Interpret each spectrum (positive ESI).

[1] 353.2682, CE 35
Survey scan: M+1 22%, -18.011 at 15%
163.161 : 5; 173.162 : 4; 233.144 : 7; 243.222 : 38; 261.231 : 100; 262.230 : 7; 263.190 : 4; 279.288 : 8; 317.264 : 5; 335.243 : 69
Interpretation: Composition C21H37O4+; not identified further. This scan alone may not settle the call. Some main peaks are unassigned, so the spectrum may be mixed. Observed at 2456 s.

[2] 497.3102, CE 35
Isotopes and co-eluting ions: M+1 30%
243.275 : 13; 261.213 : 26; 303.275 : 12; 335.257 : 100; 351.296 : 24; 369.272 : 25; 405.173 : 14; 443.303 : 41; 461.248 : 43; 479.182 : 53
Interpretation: Tentative composition C27H45O8+. Some main peaks are unassigned, so the spectrum may be mixed. Observed at 2454 s.

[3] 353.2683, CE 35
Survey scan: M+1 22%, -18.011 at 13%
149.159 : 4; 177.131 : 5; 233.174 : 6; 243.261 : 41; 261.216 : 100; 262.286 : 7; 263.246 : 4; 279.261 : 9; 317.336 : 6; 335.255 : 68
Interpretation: Composition C21H37O4+; not identified further. This scan alone may not settle the call. Some main peaks are unassigned, so the spectrum may be mixed. Observed at 2454 s.

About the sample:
Listed for the study as a whole: Jatropha curcas, blank sample
Acquired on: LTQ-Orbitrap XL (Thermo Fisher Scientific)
This injection: organism: Jatropha curcas; isolate: KDRI2022_SE15_JC0001; dev stage: stage 1 (female flower-buds); tissue: fruit
Title: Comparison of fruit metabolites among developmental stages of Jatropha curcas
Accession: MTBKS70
